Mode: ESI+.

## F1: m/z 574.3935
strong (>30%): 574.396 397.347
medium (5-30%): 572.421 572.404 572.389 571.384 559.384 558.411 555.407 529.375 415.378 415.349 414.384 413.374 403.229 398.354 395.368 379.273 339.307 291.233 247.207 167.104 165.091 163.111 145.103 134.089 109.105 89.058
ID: No confident formula. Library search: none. Eluted at 433 s.

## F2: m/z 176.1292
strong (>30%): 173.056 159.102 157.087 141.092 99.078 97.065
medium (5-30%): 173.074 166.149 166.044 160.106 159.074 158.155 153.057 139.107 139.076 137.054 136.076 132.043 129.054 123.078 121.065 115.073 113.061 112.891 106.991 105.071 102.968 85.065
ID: Ion formula probably C8H18NO3+. Some main peaks are unassigned, so the spectrum may be mixed. Eluted at 142 s.

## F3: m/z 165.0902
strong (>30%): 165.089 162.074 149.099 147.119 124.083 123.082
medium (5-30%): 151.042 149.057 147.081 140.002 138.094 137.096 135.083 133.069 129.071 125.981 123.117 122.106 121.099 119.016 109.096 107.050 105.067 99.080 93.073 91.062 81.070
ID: Precursor loses H2O to 147.081, CO2 to 121.099. By mass alone: 81.070 C6H9+. No confident formula. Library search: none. Eluted at 184 s.

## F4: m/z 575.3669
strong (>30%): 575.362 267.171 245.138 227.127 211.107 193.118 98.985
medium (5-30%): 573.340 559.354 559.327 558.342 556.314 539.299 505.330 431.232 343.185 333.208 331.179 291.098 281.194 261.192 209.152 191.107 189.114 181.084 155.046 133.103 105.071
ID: Precursor loses NH3 to 558.342. By mass alone: 105.071 C8H9+. No confident formula. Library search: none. Eluted at 366 s.

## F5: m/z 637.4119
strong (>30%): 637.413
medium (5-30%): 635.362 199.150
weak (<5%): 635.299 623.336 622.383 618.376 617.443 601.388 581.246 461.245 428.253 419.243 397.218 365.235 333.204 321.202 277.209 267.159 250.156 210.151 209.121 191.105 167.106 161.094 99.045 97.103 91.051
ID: Precursor loses 2 H2O to 601.388. By mass alone: 99.045 C5H7O2+. No confident formula. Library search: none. Eluted at 335 s.

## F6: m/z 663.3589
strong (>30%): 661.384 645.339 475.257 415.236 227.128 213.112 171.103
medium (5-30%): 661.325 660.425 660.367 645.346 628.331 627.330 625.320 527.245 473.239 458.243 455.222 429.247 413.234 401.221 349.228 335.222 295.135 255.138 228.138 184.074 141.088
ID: Precursor loses H2O to 645.346. No confident formula. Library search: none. Eluted at 310 s.

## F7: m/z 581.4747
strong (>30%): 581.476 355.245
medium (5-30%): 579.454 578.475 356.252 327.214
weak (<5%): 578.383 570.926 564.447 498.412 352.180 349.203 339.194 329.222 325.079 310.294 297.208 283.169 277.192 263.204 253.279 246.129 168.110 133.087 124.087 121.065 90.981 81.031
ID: By mass alone: 121.065 C8H9O+. No confident formula. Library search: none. Eluted at 577 s.

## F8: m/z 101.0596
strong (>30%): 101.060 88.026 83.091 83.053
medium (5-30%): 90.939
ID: Ion formula probably C5H9O2+. Eluted at 64 s.

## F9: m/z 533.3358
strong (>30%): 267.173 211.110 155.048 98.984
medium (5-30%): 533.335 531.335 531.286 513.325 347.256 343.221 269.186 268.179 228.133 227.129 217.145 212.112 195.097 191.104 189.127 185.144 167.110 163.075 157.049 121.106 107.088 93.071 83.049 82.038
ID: Ion formula probably C24H55O8P2+. This scan alone may not settle the call. Estimated probability 0.79. Eluted at 367 s.
Peak formulas, by exact mass: 533.335 C24H55O8P2+ precursor; 347.256 C22H35O3+; 227.129 C12H19O4+; 211.110 C8H20O4P+; 189.127 C13H17O+; 163.075 C10H11O2+; 157.049 C7H9O4+; 98.984 H4O4P+; 83.049 C5H7O+

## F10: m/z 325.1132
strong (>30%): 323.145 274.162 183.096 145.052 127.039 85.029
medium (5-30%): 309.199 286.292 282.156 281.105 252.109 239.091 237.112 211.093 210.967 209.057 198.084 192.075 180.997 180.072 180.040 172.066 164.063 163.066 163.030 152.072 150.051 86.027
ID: Ion formula probably C12H21O10+. This scan alone may not settle the call. Some main peaks are unassigned, so the spectrum may be mixed. Eluted at 47 s.

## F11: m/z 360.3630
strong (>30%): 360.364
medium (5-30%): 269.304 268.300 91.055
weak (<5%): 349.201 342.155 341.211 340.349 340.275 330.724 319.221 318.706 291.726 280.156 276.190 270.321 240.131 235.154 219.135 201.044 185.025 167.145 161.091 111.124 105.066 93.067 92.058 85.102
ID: [M]+ of C25H46N; a weak lead is Cetalkonium, CCCCCCCCCCCCCCCC[N+](C)(C)Cc1ccccc1 or something close to it. This scan alone may not settle the call. Estimated probability 0.58. Eluted at 414 s.
Candidates for C25H46N [M]+, with the chance of each: 0.58 Cetalkonium, CCCCCCCCCCCCCCCC[N+](C)(C)Cc1ccccc1; 0.42 none of these
Peak formulas, by exact mass: 360.364 C25H46N+ precursor; 268.300 C18H38N+ loss of C7H8; 91.055 C7H7+

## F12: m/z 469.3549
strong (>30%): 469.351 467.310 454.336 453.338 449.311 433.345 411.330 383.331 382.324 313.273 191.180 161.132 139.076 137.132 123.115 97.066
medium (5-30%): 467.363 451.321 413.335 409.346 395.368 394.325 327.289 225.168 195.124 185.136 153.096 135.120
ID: By mass alone: 161.132 C12H17+, 139.076 C8H11O2+, 97.066 C6H9O+. No confident formula. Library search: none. Eluted at 460 s.

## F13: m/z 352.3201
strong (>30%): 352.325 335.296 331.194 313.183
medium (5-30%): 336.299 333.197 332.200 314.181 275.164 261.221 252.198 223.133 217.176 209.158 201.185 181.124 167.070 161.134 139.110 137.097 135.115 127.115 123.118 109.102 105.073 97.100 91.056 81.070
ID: By mass alone: 109.102 C8H13+, 81.070 C6H9+. No confident formula. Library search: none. Eluted at 347 s.

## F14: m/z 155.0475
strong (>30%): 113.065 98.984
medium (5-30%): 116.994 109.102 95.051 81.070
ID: Ion formula probably C4H12O4P+. Eluted at 365 s.

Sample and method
Listed for the study as a whole: Homo sapiens, environmental samples
Instrument: maXis
Preparation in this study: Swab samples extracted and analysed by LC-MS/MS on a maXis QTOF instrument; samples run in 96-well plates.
Material: house floor surface
Dataset: Amazon skin and environmental samples
Tags: Amazon, skin, environment
MassIVE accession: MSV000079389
